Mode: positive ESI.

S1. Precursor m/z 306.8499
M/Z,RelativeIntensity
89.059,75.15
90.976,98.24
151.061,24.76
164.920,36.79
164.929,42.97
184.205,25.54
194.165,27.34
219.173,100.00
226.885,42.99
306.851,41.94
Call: Reads as inorganic or metal-containing ion. This scan alone may not settle the call. (p = 0.78) The spectrum may be mixed. tR 24 s. CE 27.

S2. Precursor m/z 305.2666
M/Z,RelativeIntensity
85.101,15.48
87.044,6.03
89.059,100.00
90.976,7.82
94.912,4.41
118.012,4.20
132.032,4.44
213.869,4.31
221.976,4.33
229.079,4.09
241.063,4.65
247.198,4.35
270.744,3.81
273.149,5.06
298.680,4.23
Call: Likely formula C17H36O4 ([M+H]+, ion C17H37O4+). Likely class: Organooxygen compounds. This scan alone may not settle the call. (p = 0.87). tR 18 s. CE 27.
Assigned peaks: m/z 87.044 C4H7O2+; m/z 85.101 C6H13+
Ranked candidates for C17H36O4 [M+H]+: CCCCCCCCCCOCCOCCOCC(C)O (in silico), p=14%; something else, p=86%

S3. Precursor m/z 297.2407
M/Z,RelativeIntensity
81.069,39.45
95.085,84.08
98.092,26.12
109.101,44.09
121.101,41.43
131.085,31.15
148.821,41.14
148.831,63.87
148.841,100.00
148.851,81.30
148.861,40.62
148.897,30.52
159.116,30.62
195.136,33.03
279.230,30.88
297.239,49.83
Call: Tentative composition C18H33O3+. This scan alone may not settle the call. tR 25 s. CE 27.

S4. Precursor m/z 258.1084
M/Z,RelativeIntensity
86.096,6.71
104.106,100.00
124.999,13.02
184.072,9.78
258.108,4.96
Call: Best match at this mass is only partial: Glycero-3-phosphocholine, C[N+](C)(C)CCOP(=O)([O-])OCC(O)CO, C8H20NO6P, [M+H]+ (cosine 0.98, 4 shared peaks). Tentative formulas, best first: C10H16N3O5+, score 0.53; C8H21NO6P+, score 0.15. If right, neutral C10H15N3O5, [M+H]+. By mass alone: 104.106 C5H14NO+, 86.096 C5H12N+. Possible markers: 104.106 (choline). tR 34 s. CE 27.

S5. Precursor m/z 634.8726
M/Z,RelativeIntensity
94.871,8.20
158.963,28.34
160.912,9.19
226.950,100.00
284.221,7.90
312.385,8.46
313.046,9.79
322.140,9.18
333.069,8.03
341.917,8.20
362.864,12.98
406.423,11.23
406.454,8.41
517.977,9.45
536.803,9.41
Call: Reads as inorganic or metal-containing ion. (p = 0.65). tR 16 s. CE 27.

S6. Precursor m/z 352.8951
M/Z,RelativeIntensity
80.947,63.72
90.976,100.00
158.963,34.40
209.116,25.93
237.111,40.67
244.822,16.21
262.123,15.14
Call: Reads as inorganic or metal-containing ion. (p = 0.80). tR 24 s. CE 27.

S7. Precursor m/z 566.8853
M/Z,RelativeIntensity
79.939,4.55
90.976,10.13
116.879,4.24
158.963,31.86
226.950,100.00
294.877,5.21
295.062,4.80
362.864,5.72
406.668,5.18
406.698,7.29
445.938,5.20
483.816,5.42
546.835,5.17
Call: Reads as inorganic or metal-containing ion. (p = 0.80). tR 21 s. CE 27.

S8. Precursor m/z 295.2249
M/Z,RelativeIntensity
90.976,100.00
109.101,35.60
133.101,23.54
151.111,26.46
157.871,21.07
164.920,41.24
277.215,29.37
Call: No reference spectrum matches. Formula: undetermined. By mass alone: 133.101 C10H13+, 109.101 C8H13+. The spectrum may be mixed. tR 19 s. CE 27.

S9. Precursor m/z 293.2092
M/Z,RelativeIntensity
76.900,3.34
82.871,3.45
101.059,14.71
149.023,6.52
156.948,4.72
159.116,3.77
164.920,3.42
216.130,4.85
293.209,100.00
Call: Tentative composition C18H29O3+. This scan alone may not settle the call. tR 19 s. CE 27.

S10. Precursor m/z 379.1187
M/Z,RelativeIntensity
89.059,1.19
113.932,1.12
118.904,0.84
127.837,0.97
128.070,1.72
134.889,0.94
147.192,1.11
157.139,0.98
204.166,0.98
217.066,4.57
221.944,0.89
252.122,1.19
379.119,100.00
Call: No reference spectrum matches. Formula: undetermined. Losses from the precursor: C6H10O5 to 217.066. By mass alone: 89.059 C4H9O2+. Possible markers: 89.059 (polyethylene glycol unit). tR 34 s. CE 27.

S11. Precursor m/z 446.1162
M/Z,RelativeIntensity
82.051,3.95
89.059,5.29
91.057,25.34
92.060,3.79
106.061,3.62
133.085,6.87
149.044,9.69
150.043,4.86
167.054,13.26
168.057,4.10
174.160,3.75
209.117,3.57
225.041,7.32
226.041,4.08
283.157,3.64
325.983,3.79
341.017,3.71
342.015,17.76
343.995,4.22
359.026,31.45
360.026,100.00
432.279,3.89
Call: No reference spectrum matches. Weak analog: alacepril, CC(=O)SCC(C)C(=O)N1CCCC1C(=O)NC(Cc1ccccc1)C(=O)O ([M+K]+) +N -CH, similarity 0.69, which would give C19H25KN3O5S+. Formula: undetermined. By mass alone: 89.059 C4H9O2+. tR 24 s. CE 27.

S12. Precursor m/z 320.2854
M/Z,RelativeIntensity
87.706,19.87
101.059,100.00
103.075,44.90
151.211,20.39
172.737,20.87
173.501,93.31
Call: Tentative composition C18H39O4+. What was isolated is the M+1 isotope of that ion. tR 13 s. CE 27.

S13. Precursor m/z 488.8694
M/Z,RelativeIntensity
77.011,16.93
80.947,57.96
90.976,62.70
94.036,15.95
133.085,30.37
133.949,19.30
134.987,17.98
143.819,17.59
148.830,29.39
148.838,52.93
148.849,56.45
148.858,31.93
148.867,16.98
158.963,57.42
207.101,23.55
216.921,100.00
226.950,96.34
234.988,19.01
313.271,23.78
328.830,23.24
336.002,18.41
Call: Reads as inorganic or metal-containing ion. (p = 0.80) The spectrum may be mixed. tR 25 s. CE 27.

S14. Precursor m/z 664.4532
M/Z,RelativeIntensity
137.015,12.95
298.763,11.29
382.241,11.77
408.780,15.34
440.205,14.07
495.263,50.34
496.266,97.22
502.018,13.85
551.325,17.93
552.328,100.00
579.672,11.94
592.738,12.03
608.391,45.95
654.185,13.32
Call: Ion formula C42H64O4P+; adduct and structure open. What was isolated is the M+1 isotope of that ion. tR 29 s. CE 27.

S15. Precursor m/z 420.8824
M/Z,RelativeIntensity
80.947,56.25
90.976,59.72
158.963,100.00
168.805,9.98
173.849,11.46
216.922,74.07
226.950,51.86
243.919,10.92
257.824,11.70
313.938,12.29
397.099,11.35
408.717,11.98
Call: Reads as inorganic or metal-containing ion. (p = 0.80). tR 27 s. CE 27.

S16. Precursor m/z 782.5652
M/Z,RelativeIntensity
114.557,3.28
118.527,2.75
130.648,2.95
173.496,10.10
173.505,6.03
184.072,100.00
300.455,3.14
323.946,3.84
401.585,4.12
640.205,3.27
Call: Likely formula C44H80NO8P ([M+H]+, ion C44H81NO8P+). Likely class: Glycerophospholipids. (p = 0.88). tR 31 s. CE 27.
Assigned peaks: m/z 184.072 C5H15NO4P+

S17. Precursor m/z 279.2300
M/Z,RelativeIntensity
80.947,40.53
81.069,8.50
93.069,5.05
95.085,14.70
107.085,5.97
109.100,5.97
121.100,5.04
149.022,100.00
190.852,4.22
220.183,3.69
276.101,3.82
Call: Ion formula C18H31O2+; adduct and structure open. This scan alone may not settle the call. Much of the strong signal is not assigned to this ion. The spectrum may be mixed. tR 32 s. CE 27.

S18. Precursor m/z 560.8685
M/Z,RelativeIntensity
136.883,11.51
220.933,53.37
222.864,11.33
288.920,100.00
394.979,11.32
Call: Reads as inorganic or metal-containing ion. (p = 0.65). tR 22 s. CE 27.

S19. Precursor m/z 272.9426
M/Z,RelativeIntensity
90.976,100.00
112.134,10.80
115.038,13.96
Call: Reads as inorganic or metal-containing ion. This scan alone may not settle the call. (p = 0.78). tR 30 s. CE 27.

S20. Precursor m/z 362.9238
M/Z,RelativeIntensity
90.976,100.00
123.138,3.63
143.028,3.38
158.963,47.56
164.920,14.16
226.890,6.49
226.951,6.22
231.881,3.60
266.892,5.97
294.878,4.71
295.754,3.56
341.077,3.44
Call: Likely salt cluster ion: C5H5O10Na6+. (p = 0.94). tR 13 s. CE 27.

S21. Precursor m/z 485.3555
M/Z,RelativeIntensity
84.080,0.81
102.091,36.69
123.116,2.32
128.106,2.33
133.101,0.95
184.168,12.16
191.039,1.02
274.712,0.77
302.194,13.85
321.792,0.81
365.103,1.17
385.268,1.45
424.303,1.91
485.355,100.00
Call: Likely CC1(C)CC(OC(=O)CCC(=O)OC2CC(C)(C)N(CCO)C(C)(C)C2)CC(C)(C)N1CCO (C26H48N2O6, [M+H]+). Likely class: Piperidines. (p = 0.70). tR 32 s. CE 27.
Assigned peaks: m/z 485.355 C26H49N2O6+ precursor; m/z 424.303 C24H42NO5+ (C2H7NO lost); m/z 302.194 C15H28NO5+; m/z 184.168 C11H22NO+; m/z 128.106 C7H14NO+; m/z 123.116 C9H15+; m/z 102.091 C5H12NO+
Ranked candidates for C26H48N2O6 [M+H]+: CC1(C)CC(OC(=O)CCC(=O)OC2CC(C)(C)N(CCO)C(C)(C)C2)CC(C)(C)N1CCO, p=70%; CCON1C(C)(C)CC(OC(=O)CCC(=O)OC2CC(C)(C)N(OCC)C(C)(C)C2)CC1(C)C, p=4%; something else, p=26%

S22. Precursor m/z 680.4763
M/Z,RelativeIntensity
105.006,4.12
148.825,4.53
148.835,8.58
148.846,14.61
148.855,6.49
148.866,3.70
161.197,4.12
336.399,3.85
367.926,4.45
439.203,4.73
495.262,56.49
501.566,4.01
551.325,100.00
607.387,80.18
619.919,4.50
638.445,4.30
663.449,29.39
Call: Likely Tris(2,4-di-tert-butylphenyl)phosphate, CC(C)(C)c1ccc(OP(=O)(Oc2ccc(C(C)(C)C)cc2C(C)(C)C)Oc2ccc(C(C)(C)C)cc2C(C)(C)C)c(C(C)(C)C)c1 or a close isomer (C42H63O4P, [M+NH4]+). Likely class: Organic phosphoric acids and derivatives. (p = 0.74). tR 23 s. CE 27.
Assigned peaks: m/z 663.449 C42H64O4P+ (NH3 lost); m/z 607.387 C38H56O4P+ (C4H11N lost); m/z 551.325 C34H48O4P+; m/z 495.262 C30H40O4P+; m/z 439.203 C26H32O4P+
Ranked candidates for C42H63O4P [M+NH4]+: Tris(2,4-di-tert-butylphenyl)phosphate, CC(C)(C)c1ccc(OP(=O)(Oc2ccc(C(C)(C)C)cc2C(C)(C)C)Oc2ccc(C(C)(C)C)cc2C(C)(C)C)c(C(C)(C)C)c1, p=35%; tris(3,5-ditert-butylphenyl) phosphate, CC(C)(C)c1cc(OP(=O)(Oc2cc(C(C)(C)C)cc(C(C)(C)C)c2)Oc2cc(C(C)(C)C)cc(C(C)(C)C)c2)cc(C(C)(C)C)c1, p=4%; something else, p=61%

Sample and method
Species: Helicoverpa armigera
Instrument: Thermo Fusion Tribrid Orbitrap
Study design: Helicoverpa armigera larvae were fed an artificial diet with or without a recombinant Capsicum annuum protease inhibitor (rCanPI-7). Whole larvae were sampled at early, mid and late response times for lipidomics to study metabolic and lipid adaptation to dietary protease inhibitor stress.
This injection: material: whole larvae; time: early response (0.5-6 h); treatment: artificial diet with rCanPI-7 protease inhibitor; method: positive mode; medium: artificial diet
Title: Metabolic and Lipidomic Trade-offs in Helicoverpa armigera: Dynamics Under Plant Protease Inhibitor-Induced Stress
